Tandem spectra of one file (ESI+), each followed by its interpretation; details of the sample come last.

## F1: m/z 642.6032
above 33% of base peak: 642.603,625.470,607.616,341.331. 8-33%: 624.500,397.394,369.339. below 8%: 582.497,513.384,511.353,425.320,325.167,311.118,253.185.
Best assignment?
Best ion formula, uncertain: C39H80NO5+. Elutes at 1507 s.

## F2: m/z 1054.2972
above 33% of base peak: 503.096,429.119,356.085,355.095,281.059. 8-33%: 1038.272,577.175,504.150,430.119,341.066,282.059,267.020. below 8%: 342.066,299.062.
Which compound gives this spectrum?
Reads as siloxane background ion. This scan alone may not settle the call. Elutes at 1507 s.

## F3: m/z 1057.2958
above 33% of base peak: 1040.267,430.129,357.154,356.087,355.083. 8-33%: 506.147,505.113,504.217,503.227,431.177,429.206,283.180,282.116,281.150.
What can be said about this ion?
Reads as siloxane background ion. This scan alone may not settle the call. Elutes at 1509 s.

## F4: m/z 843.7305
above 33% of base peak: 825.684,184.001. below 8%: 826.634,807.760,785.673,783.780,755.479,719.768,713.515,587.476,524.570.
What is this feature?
Likely the lipid SM 44:1;O2 (C49H99N2O6P, [M+H]+). This scan alone may not settle the call. Elutes at 1514 s.
Peak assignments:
- 184.001 = C3H7NO6P+

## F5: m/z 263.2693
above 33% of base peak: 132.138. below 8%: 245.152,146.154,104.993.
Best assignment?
Best ion formula, uncertain: C14H35N2O2+. Elutes at 1515 s.
Peak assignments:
- 132.138 = C7H18NO+

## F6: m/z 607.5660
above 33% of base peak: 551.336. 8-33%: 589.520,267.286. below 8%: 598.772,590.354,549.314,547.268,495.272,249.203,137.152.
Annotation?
Ion formula C39H75O4+; adduct and structure open. This scan alone may not settle the call. Elutes at 1517 s.

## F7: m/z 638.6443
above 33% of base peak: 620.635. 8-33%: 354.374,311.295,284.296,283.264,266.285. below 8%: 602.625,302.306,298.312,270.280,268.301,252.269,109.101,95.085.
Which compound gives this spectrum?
Likely the lipid Cer 41:0;O2 (C41H83NO3, [M+H]+). Elutes at 1517 s.
Peak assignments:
- 266.285 = C18H36N+
- 283.264 = C18H35O2+
- 284.296 = C18H38NO+
- 302.306 = C18H40NO2+
- 311.295 = C20H39O2+
- 354.374 = C23H48NO+
- 602.625 = C41H80NO+ (2 H2O lost)
- 620.635 = C41H82NO2+ (H2O lost)

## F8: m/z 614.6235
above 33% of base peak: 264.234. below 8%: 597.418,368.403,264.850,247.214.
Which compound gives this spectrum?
Ion formula C42H80NO+; adduct and structure open. This scan alone may not settle the call. Elutes at 1523 s.

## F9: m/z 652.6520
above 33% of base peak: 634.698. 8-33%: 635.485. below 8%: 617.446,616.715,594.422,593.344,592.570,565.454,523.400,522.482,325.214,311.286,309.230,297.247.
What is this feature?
Best ion formula, uncertain: C42H84NO3+. What was isolated is the M+2 isotope of that ion. Elutes at 1524 s.

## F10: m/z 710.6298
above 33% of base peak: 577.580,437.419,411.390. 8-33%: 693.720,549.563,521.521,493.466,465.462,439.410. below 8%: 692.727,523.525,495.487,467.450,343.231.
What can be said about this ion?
Ion formula C43H84NO6+; adduct and structure open. This scan alone may not settle the call. Elutes at 1526 s.

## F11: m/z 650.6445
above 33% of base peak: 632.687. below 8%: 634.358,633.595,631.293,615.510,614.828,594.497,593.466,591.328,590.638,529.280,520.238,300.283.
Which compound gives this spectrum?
Ion formula C42H84NO3+; adduct and structure open. This scan alone may not settle the call. Some main peaks are unassigned, so the spectrum may be mixed. Elutes at 1528 s.

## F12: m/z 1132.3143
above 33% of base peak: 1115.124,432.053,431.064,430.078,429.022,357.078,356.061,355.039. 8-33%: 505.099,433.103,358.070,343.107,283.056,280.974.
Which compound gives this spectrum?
Reads as siloxane background ion. This scan alone may not settle the call. Elutes at 1533 s.

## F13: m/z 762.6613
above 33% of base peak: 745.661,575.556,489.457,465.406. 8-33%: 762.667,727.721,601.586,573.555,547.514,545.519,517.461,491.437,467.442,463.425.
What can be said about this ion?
Best ion formula, uncertain: C47H88NO6+. Elutes at 1536 s.

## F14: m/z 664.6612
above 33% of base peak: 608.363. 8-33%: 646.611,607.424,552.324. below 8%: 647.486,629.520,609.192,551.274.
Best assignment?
Ion formula C43H86NO3+; adduct and structure open. This scan alone may not settle the call. Some main peaks are unassigned, so the spectrum may be mixed. Elutes at 1537 s.

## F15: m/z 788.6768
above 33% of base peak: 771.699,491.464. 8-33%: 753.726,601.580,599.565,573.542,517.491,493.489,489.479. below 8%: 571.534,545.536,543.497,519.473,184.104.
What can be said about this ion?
Ion formula C49H90NO6+; adduct and structure open. This scan alone may not settle the call. Elutes at 1539 s.

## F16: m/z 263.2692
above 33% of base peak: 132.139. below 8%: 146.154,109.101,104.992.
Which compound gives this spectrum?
Best ion formula, uncertain: C14H35N2O2+. Elutes at 1548 s.
Peak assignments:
- 132.139 = C7H18NO+

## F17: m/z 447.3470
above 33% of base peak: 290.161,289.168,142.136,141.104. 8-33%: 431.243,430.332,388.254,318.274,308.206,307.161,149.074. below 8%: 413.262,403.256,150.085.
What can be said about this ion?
Best ion formula, uncertain: C28H47O4+. This scan alone may not settle the call. Some main peaks are unassigned, so the spectrum may be mixed. Elutes at 1550 s.

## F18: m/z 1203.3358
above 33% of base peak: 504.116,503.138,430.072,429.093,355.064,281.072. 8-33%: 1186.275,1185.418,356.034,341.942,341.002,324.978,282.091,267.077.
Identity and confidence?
Reads as siloxane background ion. This scan alone may not settle the call. Elutes at 1552 s.

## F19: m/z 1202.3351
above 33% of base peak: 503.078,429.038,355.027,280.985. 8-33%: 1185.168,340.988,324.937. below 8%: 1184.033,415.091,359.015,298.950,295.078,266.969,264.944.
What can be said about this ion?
Reads as siloxane background ion. This scan alone may not settle the call. Elutes at 1552 s.

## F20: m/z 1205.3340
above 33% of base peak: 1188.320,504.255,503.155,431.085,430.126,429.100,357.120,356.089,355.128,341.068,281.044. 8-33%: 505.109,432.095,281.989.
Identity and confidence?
Reads as siloxane background ion. This scan alone may not settle the call. Elutes at 1552 s.

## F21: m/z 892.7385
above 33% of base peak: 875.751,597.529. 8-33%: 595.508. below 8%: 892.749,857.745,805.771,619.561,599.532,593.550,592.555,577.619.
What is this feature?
Best ion formula, uncertain: C57H98NO6+. Some main peaks are unassigned, so the spectrum may be mixed. Elutes at 1563 s.

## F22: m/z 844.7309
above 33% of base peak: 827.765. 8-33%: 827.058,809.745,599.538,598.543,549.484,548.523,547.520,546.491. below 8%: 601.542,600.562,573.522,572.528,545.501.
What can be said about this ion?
Ion formula C53H96NO6+; adduct and structure open. What was isolated is the M+2 isotope of that ion. Elutes at 1586 s.

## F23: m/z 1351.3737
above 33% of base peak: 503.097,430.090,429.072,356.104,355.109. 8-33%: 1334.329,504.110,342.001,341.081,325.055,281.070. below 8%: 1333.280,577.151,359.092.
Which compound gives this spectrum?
Reads as siloxane background ion. This scan alone may not settle the call. Elutes at 1588 s.

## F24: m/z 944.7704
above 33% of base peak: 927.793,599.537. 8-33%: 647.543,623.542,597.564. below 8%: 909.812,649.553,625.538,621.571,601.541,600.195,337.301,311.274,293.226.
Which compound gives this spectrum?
Best ion formula, uncertain: C61H102NO6+. This scan alone may not settle the call. Elutes at 1592 s.

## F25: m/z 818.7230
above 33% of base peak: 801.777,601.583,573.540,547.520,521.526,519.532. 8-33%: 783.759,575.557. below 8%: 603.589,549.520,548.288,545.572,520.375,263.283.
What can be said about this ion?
Ion formula C51H96NO6+; adduct and structure open. This scan alone may not settle the call. Elutes at 1602 s.

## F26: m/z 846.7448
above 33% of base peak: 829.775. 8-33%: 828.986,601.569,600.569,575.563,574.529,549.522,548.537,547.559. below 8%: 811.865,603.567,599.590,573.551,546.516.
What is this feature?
Ion formula C53H98NO6+; adduct and structure open. What was isolated is the M+2 isotope of that ion. Elutes at 1609 s.

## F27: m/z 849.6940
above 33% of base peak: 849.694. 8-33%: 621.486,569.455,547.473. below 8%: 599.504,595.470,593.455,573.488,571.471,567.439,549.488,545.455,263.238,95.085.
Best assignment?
Best ion formula, uncertain: C53H94NaO6+. Elutes at 1610 s.
Peak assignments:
- 95.085 = C7H11+
- 263.238 = C18H31O+
- 567.439 = C35H60NaO4+
- 593.455 = C37H62NaO4+
- 621.486 = C39H66NaO4+
- 849.694 = C53H94NaO6+ precursor

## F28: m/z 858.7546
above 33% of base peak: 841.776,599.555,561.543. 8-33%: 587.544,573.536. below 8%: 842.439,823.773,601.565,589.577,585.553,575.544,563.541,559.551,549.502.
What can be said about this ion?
Best ion formula, uncertain: C54H100NO6+. Some main peaks are unassigned, so the spectrum may be mixed. Elutes at 1625 s.

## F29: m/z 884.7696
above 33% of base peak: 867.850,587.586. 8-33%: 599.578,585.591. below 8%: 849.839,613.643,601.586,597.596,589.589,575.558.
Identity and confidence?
Best ion formula, uncertain: C56H102NO6+. Some main peaks are unassigned, so the spectrum may be mixed. Elutes at 1627 s.

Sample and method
MS platform: LTQ Velos ETD
Study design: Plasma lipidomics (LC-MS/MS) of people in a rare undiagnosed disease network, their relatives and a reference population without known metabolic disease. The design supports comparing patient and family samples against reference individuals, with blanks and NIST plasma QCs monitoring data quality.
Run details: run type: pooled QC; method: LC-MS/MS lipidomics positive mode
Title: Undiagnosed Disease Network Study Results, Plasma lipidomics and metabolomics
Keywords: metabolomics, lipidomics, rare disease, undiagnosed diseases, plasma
